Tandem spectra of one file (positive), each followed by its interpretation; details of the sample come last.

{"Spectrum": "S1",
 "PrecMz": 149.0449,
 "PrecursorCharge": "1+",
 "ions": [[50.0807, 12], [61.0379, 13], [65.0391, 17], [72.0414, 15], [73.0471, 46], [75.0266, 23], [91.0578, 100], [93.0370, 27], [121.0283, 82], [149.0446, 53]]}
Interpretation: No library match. No formula scored well. It comes off at 8.3 min.

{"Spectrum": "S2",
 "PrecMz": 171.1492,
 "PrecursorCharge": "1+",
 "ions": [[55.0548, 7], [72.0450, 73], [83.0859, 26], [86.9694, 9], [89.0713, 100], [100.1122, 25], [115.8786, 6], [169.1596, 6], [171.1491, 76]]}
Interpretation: Likely formula C9H18N2O ([M+H]+, ion C9H19N2O+). Estimated probability 0.88. It comes off at 7.1 min.
Structure candidates for C9H18N2O [M+H]+, most likely first: 3-Cyclohexyl-1,1-dimethylurea, CN(C)C(=O)NC1CCCCC1 27% | none of these 73%
Peak assignments: 171.1491 = C9H19N2O+ precursor | 100.1122 = C6H14N+ (C3H5NO lost) | 89.0713 = C3H9N2O+ (C6H10 lost) | 83.0859 = C6H11+ (C3H8N2O lost) | 72.0450 = C3H6NO+ (C6H13N lost) | 55.0548 = C4H7+

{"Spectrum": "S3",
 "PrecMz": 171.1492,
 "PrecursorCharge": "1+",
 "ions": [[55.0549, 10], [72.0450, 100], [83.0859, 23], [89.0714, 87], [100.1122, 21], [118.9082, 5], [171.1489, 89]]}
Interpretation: Likely formula C9H18N2O ([M+H]+, ion C9H19N2O+). Estimated probability 0.89. It comes off at 8.1 min.
Structure candidates for C9H18N2O [M+H]+, most likely first: 3-Cyclohexyl-1,1-dimethylurea, CN(C)C(=O)NC1CCCCC1 28% | none of these 72%
Peak assignments: 171.1489 = C9H19N2O+ precursor | 100.1122 = C6H14N+ (C3H5NO lost) | 89.0714 = C3H9N2O+ (C6H10 lost) | 83.0859 = C6H11+ (C3H8N2O lost) | 72.0450 = C3H6NO+ (C6H13N lost) | 55.0549 = C4H7+

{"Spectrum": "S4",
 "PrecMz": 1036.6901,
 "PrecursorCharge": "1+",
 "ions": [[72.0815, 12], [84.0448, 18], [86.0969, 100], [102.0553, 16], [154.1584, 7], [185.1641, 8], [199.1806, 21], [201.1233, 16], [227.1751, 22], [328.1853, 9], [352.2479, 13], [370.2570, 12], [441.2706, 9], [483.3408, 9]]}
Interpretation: Likely formula C53H93N7O13 ([M+H]+, ion C53H94N7O13+). Estimated probability 1.00. It comes off at 6.4 min.
Structure candidates for C53H93N7O13 [M+H]+, most likely first: Surfactin C, CC(C)CCCCCCCCCC1CC(O)=NC(CCC(=O)O)C(O)=NC(CC(C)C)C(O)=NC(CC(C)C)C(O)=NC(C(C)C)C(O)=NC(CC(=O)O)C(O)=NC(CC(C)C)C(O)=NC(CC(C)C)C(=O)O1 30% | CCCCCCCCCCCCC1CC(=O)NC(CCC(=O)O)C(=O)NC(CC(C)C)C(=O)NC(CC(C)C)C(=O)NC(C(C)C)C(=O)NC(CC(=O)O)C(=O)NC(CC(C)C)C(=O)NC(CC(C)C)C(=O)O1 15% | CC(C)CCCCCCCCCCC1OC(=O)C(CC(C)C)NC(=O)C(CC(C)C)NC(=O)C(CC(=O)O)NC(=O)C(C(C)C)NC(=O)C(CC(C)C)NC(=O)C(CC(C)C)NC(=O)C(CCC(=O)O)NC1=O 7% | CCC(C)CCCCCCCCC1CC(O)=NC(CCC(=O)O)C(O)=NC(CC(C)C)C(O)=NC(CC(C)C)C(O)=NC(C(C)C)C(O)=NC(CC(=O)O)C(O)=NC(CC(C)C)C(O)=NC(CC(C)C)C(=O)O1 6% | CCC(C)CCCCCCCCC1CC(=O)NC(CCC(=O)O)C(=O)NC(CC(C)C)C(=O)NC(CC(C)C)C(=O)NC(C(C)C)C(=O)NC(CC(=O)O)C(=O)NC(CC(C)C)C(=O)NC(C(C)CC)C(=O)O1 5% | none of these 37%
Peak assignments: 483.3408 = C21H47N4O8+ | 370.2570 = C16H32N7O3+ | 352.2479 = C18H32N4O3+• | 227.1751 = C12H23N2O2+ | 201.1233 = C9H17N2O3+ | 199.1806 = C11H23N2O+ | 154.1584 = C10H20N+ | 102.0553 = C4H8NO2+ | 86.0969 = C5H12N+ | 84.0448 = C4H6NO+ | 72.0815 = C4H10N+

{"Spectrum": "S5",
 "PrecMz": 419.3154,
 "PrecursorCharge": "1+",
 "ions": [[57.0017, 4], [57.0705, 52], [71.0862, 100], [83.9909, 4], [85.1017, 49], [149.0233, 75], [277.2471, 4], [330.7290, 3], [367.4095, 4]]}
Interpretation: Likely formula C26H42O4 ([M+H]+, ion C26H43O4+). Estimated probability 0.97. It comes off at 8.2 min.
Structure candidates for C26H42O4 [M+H]+, most likely first: Diisononyl phthalate, CC(C)CCCCCCOC(=O)c1ccccc1C(=O)OCCCCCCC(C)C 30% | Bis(3,5,5-trimethylhexyl) phthalate, CC(CCOC(=O)c1ccccc1C(=O)OCCC(C)CC(C)(C)C)CC(C)(C)C 5% | bis(2,4-dimethylheptyl) benzene-1,2-dicarboxylate, CCCC(C)CC(C)COC(=O)c1ccccc1C(=O)OCC(C)CC(C)CCC 3% | none of these 62%
Peak assignments: 149.0233 = C8H5O3+ | 85.1017 = C6H13+ | 71.0862 = C5H11+ | 57.0705 = C4H9+

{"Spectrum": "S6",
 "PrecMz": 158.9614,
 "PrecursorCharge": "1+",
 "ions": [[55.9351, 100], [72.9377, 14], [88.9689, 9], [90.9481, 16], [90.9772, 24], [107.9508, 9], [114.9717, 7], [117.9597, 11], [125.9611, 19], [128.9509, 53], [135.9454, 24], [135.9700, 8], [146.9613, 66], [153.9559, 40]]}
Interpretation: Reads as inorganic or metal-containing ion. Estimated probability 0.80. It comes off at 8.3 min.

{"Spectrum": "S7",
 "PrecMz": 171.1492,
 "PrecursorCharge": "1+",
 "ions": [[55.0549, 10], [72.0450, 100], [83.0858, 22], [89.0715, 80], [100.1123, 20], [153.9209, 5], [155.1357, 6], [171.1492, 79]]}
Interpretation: Likely formula C9H18N2O ([M+H]+, ion C9H19N2O+). Estimated probability 0.89. It comes off at 7.8 min.
Structure candidates for C9H18N2O [M+H]+, most likely first: 3-Cyclohexyl-1,1-dimethylurea, CN(C)C(=O)NC1CCCCC1 28% | none of these 72%
Peak assignments: 171.1492 = C9H19N2O+ precursor | 100.1123 = C6H14N+ (C3H5NO lost) | 89.0715 = C3H9N2O+ (C6H10 lost) | 83.0858 = C6H11+ (C3H8N2O lost) | 72.0450 = C3H6NO+ (C6H13N lost) | 55.0549 = C4H7+

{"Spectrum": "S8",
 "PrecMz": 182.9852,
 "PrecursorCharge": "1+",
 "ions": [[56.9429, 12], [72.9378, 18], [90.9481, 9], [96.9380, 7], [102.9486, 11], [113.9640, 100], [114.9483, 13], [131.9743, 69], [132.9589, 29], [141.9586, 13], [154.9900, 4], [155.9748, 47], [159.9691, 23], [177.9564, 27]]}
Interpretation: Reads as inorganic or metal-containing ion. Estimated probability 0.80. It comes off at 8.2 min.

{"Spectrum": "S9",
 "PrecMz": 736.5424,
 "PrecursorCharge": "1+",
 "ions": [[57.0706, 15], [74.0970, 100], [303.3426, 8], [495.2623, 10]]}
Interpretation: Ion formula probably C51H71NNaO+. A better scan would help confirm this. Estimated probability 0.70. It comes off at 6.7 min.
Peak assignments: 74.0970 = C4H12N+ | 57.0706 = C4H9+

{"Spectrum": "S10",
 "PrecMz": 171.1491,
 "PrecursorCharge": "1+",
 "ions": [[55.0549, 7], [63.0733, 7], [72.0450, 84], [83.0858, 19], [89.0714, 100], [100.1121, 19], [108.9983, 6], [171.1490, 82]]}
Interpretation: Likely formula C9H18N2O ([M+H]+, ion C9H19N2O+). Estimated probability 0.89. It comes off at 7.5 min.
Structure candidates for C9H18N2O [M+H]+, most likely first: 3-Cyclohexyl-1,1-dimethylurea, CN(C)C(=O)NC1CCCCC1 28% | none of these 72%
Peak assignments: 171.1490 = C9H19N2O+ precursor | 100.1121 = C6H14N+ (C3H5NO lost) | 89.0714 = C3H9N2O+ (C6H10 lost) | 83.0858 = C6H11+ (C3H8N2O lost) | 72.0450 = C3H6NO+ (C6H13N lost) | 55.0549 = C4H7+

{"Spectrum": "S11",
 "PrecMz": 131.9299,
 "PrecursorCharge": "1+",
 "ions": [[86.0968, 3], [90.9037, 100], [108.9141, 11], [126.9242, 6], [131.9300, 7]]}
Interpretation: Reads as inorganic or metal-containing ion. Estimated probability 0.80. It comes off at 8.2 min.

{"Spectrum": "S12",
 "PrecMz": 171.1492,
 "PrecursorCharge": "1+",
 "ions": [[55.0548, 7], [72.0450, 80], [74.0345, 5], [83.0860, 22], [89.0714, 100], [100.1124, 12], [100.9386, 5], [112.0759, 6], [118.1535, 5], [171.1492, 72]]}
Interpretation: Likely formula C9H18N2O ([M+H]+, ion C9H19N2O+). Estimated probability 0.89. It comes off at 8.0 min.
Structure candidates for C9H18N2O [M+H]+, most likely first: 3-Cyclohexyl-1,1-dimethylurea, CN(C)C(=O)NC1CCCCC1 28% | none of these 72%
Peak assignments: 171.1492 = C9H19N2O+ precursor | 112.0759 = C6H10NO+ (C3H9N lost) | 100.1124 = C6H14N+ (C3H5NO lost) | 89.0714 = C3H9N2O+ (C6H10 lost) | 83.0860 = C6H11+ (C3H8N2O lost) | 72.0450 = C3H6NO+ (C6H13N lost) | 55.0548 = C4H7+

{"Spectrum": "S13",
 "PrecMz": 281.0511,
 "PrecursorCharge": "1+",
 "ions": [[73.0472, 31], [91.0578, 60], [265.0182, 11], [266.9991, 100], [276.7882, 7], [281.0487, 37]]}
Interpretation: Reads as siloxane background ion. Estimated probability 0.95. It comes off at 8.2 min.

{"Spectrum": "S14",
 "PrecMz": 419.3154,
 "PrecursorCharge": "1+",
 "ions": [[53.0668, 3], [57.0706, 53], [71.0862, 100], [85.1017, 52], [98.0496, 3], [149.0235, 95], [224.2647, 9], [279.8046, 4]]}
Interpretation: Likely formula C26H42O4 ([M+H]+, ion C26H43O4+). Estimated probability 0.98. It comes off at 8.3 min.
Structure candidates for C26H42O4 [M+H]+, most likely first: Diisononyl phthalate, CC(C)CCCCCCOC(=O)c1ccccc1C(=O)OCCCCCCC(C)C 30% | Bis(3,5,5-trimethylhexyl) phthalate, CC(CCOC(=O)c1ccccc1C(=O)OCCC(C)CC(C)(C)C)CC(C)(C)C 5% | bis(2,4-dimethylheptyl) benzene-1,2-dicarboxylate, CCCC(C)CC(C)COC(=O)c1ccccc1C(=O)OCC(C)CC(C)CCC 3% | none of these 62%
Peak assignments: 149.0235 = C8H5O3+ | 85.1017 = C6H13+ | 71.0862 = C5H11+ | 57.0706 = C4H9+

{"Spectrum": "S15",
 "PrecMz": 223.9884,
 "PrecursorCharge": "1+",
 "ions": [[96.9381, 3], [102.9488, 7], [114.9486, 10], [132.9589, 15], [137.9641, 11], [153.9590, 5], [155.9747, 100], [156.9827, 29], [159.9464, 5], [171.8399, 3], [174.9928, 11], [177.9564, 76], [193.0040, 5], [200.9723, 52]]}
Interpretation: Reads as inorganic or metal-containing ion. Estimated probability 0.80. It comes off at 8.2 min.

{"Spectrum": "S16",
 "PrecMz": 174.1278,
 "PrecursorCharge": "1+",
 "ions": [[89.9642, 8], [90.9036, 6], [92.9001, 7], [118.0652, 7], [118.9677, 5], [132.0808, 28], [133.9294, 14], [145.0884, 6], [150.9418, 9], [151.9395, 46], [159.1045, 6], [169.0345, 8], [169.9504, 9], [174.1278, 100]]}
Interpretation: Composition C12H16N+; not identified further. It comes off at 8.2 min.

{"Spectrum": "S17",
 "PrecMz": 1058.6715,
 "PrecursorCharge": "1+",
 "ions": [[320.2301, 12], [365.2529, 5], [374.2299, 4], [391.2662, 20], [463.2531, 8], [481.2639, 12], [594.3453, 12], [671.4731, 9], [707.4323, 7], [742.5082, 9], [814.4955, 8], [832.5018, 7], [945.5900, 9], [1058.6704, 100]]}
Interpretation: Likely formula C53H93N7O13 ([M+Na]+, ion C53H93N7NaO13+). Estimated probability 0.99. It comes off at 6.5 min.
Structure candidates for C53H93N7O13 [M+Na]+, most likely first: Surfactin C, CC(C)CCCCCCCCCC1CC(O)=NC(CCC(=O)O)C(O)=NC(CC(C)C)C(O)=NC(CC(C)C)C(O)=NC(C(C)C)C(O)=NC(CC(=O)O)C(O)=NC(CC(C)C)C(O)=NC(CC(C)C)C(=O)O1 30% | CC(C)CCCCCCCCCCC1OC(=O)C(CC(C)C)NC(=O)C(CC(C)C)NC(=O)C(CC(=O)O)NC(=O)C(C(C)C)NC(=O)C(CC(C)C)NC(=O)C(CC(C)C)NC(=O)C(CCC(=O)O)NC1=O 10% | CCCCCCCCCCCCC1CC(=O)NC(CCC(=O)O)C(=O)NC(CC(C)C)C(=O)NC(CC(C)C)C(=O)NC(C(C)C)C(=O)NC(CC(=O)O)C(=O)NC(CC(C)C)C(=O)NC(CC(C)C)C(=O)O1 10% | CCC(C)CCCCCCCCC1CC(O)=NC(CCC(=O)O)C(O)=NC(CC(C)C)C(O)=NC(CC(C)C)C(O)=NC(C(C)C)C(O)=NC(CC(=O)O)C(O)=NC(CC(C)C)C(O)=NC(CC(C)C)C(=O)O1 6% | CCC(C)CCCCCCCCC1CC(=O)NC(CCC(=O)O)C(=O)NC(CC(C)C)C(=O)NC(CC(C)C)C(=O)NC(C(C)C)C(=O)NC(CC(=O)O)C(=O)NC(CC(C)C)C(=O)NC(C(C)CC)C(=O)O1 6% | none of these 38%
Peak assignments: 1058.6704 = C53H93N7NaO13+ precursor | 832.5018 = C36H71N7NaO13+ | 391.2662 = C16H35N6O5+ | 365.2529 = C17H34N4NaO3+ | 320.2301 = C13H30N5O4+

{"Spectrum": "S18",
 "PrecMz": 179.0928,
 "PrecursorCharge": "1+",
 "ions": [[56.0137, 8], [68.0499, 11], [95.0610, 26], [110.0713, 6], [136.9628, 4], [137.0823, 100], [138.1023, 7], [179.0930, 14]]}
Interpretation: Likely formula C8H10N4O ([M+H]+, ion C8H11N4O+). Estimated probability 0.90. It comes off at 8.0 min.
Peak assignments: 179.0930 = C8H11N4O+ precursor | 137.0823 = C6H9N4+ (C2H2O lost) | 110.0713 = C5H8N3+ (C3H3NO lost) | 95.0610 = C5H7N2+ (C3H4N2O lost) | 68.0499 = C4H6N+ | 56.0137 = C2H2NO+

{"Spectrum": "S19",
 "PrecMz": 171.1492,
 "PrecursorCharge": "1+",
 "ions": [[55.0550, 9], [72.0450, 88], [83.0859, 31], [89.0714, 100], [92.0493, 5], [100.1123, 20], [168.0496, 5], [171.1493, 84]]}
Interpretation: Likely formula C9H18N2O ([M+H]+, ion C9H19N2O+). Estimated probability 0.89. It comes off at 7.7 min.
Structure candidates for C9H18N2O [M+H]+, most likely first: 3-Cyclohexyl-1,1-dimethylurea, CN(C)C(=O)NC1CCCCC1 28% | none of these 72%
Peak assignments: 171.1493 = C9H19N2O+ precursor | 100.1123 = C6H14N+ (C3H5NO lost) | 92.0493 = C6H6N+ (C3H13NO lost) | 89.0714 = C3H9N2O+ (C6H10 lost) | 83.0859 = C6H11+ (C3H8N2O lost) | 72.0450 = C3H6NO+ (C6H13N lost) | 55.0550 = C4H7+

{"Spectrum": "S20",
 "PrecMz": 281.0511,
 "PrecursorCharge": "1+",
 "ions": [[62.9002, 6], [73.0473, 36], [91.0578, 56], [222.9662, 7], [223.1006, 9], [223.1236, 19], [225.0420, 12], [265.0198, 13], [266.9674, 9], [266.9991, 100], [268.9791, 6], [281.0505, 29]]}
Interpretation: Reads as siloxane background ion. Estimated probability 0.95. It comes off at 8.3 min.

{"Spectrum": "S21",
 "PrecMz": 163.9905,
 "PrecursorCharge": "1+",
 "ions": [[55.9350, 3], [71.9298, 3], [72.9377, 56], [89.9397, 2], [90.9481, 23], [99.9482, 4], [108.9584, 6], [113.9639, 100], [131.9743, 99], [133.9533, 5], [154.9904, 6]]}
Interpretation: Reads as inorganic or metal-containing ion. Estimated probability 0.80. It comes off at 8.3 min.

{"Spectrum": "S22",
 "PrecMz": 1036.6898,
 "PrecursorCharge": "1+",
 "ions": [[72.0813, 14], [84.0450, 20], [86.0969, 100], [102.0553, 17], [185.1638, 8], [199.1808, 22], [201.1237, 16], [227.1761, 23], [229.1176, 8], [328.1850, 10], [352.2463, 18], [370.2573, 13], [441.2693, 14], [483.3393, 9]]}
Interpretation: Likely formula C53H93N7O13 ([M+H]+, ion C53H94N7O13+). Estimated probability 1.00. It comes off at 6.5 min.
Structure candidates for C53H93N7O13 [M+H]+, most likely first: Surfactin C, CC(C)CCCCCCCCCC1CC(O)=NC(CCC(=O)O)C(O)=NC(CC(C)C)C(O)=NC(CC(C)C)C(O)=NC(C(C)C)C(O)=NC(CC(=O)O)C(O)=NC(CC(C)C)C(O)=NC(CC(C)C)C(=O)O1 30% | CCCCCCCCCCCCC1CC(=O)NC(CCC(=O)O)C(=O)NC(CC(C)C)C(=O)NC(CC(C)C)C(=O)NC(C(C)C)C(=O)NC(CC(=O)O)C(=O)NC(CC(C)C)C(=O)NC(CC(C)C)C(=O)O1 15% | CC(C)CCCCCCCCCCC1OC(=O)C(CC(C)C)NC(=O)C(CC(C)C)NC(=O)C(CC(=O)O)NC(=O)C(C(C)C)NC(=O)C(CC(C)C)NC(=O)C(CC(C)C)NC(=O)C(CCC(=O)O)NC1=O 7% | CCC(C)CCCCCCCCC1CC(O)=NC(CCC(=O)O)C(O)=NC(CC(C)C)C(O)=NC(CC(C)C)C(O)=NC(C(C)C)C(O)=NC(CC(=O)O)C(O)=NC(CC(C)C)C(O)=NC(CC(C)C)C(=O)O1 6% | CCC(C)CCCCCCCCC1CC(=O)NC(CCC(=O)O)C(=O)NC(CC(C)C)C(=O)NC(CC(C)C)C(=O)NC(C(C)C)C(=O)NC(CC(=O)O)C(=O)NC(CC(C)C)C(=O)NC(C(C)CC)C(=O)O1 5% | none of these 37%
Peak assignments: 370.2573 = C16H32N7O3+ | 352.2463 = C16H30N7O2+ | 227.1761 = C12H23N2O2+ | 201.1237 = C9H17N2O3+ | 199.1808 = C11H23N2O+ | 102.0553 = C4H8NO2+ | 86.0969 = C5H12N+ | 84.0450 = C4H6NO+ | 72.0813 = C4H10N+

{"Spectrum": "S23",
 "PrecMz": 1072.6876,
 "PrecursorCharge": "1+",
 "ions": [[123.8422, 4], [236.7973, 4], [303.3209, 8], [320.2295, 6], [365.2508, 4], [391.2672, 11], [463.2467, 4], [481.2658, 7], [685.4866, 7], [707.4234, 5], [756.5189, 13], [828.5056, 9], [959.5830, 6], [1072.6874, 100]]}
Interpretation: Likely formula C54H95N7O13 ([M+Na]+, ion C54H95N7NaO13+). Estimated probability 1.00. It comes off at 6.4 min.
Structure candidates for C54H95N7O13 [M+Na]+, most likely first: Surfactin D, CC(C)CCCCCCCCCCC1CC(=O)NC(CCC(=O)O)C(=O)NC(CC(C)C)C(=O)NC(CC(C)C)C(=O)NC(C(C)C)C(=O)NC(CC(=O)O)C(=O)NC(CC(C)C)C(=O)NC(CC(C)C)C(=O)O1 16% | none of these 84%
Peak assignments: 1072.6874 = C54H95N7NaO13+ precursor | 828.5056 = C37H71N7NaO12+ | 391.2672 = C16H35N6O5+ | 365.2508 = C14H33N6O5+ | 320.2295 = C13H30N5O4+

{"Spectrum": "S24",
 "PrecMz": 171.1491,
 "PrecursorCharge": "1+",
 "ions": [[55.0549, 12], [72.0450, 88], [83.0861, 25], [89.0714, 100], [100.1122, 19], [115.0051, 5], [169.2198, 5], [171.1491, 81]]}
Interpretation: Likely formula C9H18N2O ([M+H]+, ion C9H19N2O+). Estimated probability 0.89. It comes off at 7.4 min.
Structure candidates for C9H18N2O [M+H]+, most likely first: 3-Cyclohexyl-1,1-dimethylurea, CN(C)C(=O)NC1CCCCC1 28% | none of these 72%
Peak assignments: 171.1491 = C9H19N2O+ precursor | 100.1122 = C6H14N+ (C3H5NO lost) | 89.0714 = C3H9N2O+ (C6H10 lost) | 83.0861 = C6H11+ (C3H8N2O lost) | 72.0450 = C3H6NO+ (C6H13N lost) | 55.0549 = C4H7+

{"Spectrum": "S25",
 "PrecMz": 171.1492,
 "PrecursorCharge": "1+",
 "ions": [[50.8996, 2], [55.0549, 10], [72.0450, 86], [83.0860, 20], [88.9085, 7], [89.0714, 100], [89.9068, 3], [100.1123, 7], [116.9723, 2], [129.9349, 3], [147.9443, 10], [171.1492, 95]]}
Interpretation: [M+H]+ of C9H18N2O, probably 3-Cyclohexyl-1,1-dimethylurea, CN(C)C(=O)NC1CCCCC1. Estimated probability 0.71. It comes off at 8.2 min.
Structure candidates for C9H18N2O [M+H]+, most likely first: 3-Cyclohexyl-1,1-dimethylurea, CN(C)C(=O)NC1CCCCC1 71% | none of these 29%
Peak assignments: 171.1492 = C9H19N2O+ precursor | 100.1123 = C6H14N+ (C3H5NO lost) | 89.0714 = C3H9N2O+ (C6H10 lost) | 83.0860 = C6H11+ (C3H8N2O lost) | 72.0450 = C3H6NO+ (C6H13N lost) | 55.0549 = C4H7+

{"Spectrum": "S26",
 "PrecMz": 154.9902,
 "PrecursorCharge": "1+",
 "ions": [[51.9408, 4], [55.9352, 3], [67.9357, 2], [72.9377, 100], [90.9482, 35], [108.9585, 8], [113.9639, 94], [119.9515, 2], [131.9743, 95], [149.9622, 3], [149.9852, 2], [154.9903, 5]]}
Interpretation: Reads as inorganic or metal-containing ion. Estimated probability 0.80. It comes off at 8.2 min.

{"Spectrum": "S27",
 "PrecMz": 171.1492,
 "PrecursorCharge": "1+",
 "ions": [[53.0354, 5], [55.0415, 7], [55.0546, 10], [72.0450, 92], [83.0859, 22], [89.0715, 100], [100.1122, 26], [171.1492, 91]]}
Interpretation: Likely formula C9H18N2O ([M+H]+, ion C9H19N2O+). Estimated probability 0.89. It comes off at 7.3 min.
Structure candidates for C9H18N2O [M+H]+, most likely first: 3-Cyclohexyl-1,1-dimethylurea, CN(C)C(=O)NC1CCCCC1 28% | none of these 72%
Peak assignments: 171.1492 = C9H19N2O+ precursor | 100.1122 = C6H14N+ (C3H5NO lost) | 89.0715 = C3H9N2O+ (C6H10 lost) | 83.0859 = C6H11+ (C3H8N2O lost) | 72.0450 = C3H6NO+ (C6H13N lost) | 55.0546 = C4H7+

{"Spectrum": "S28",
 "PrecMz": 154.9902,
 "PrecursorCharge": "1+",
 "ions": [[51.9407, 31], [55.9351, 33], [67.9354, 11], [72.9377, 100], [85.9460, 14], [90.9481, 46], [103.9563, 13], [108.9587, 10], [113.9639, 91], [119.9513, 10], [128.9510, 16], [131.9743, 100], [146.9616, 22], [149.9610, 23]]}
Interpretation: Reads as inorganic or metal-containing ion. Estimated probability 0.80. It comes off at 8.3 min.

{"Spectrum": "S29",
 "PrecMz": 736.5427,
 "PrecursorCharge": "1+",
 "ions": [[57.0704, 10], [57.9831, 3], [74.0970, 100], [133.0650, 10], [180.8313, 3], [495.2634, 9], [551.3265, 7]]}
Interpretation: Ion formula probably C51H71NNaO+. A better scan would help confirm this. Estimated probability 0.82. It comes off at 6.4 min.
Peak assignments: 133.0650 = C9H9O+ | 74.0970 = C4H12N+ | 57.0704 = C4H9+

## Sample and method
Listed for the study as a whole: Botrytis cinerea, Bacillus subtilis
Acquired on: Q Exactive HF
Preparation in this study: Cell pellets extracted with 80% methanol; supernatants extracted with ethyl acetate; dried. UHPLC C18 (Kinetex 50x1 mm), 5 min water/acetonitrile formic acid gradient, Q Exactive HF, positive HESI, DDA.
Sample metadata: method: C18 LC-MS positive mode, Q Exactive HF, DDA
Title: Botrytis-Bacillus - Interaction
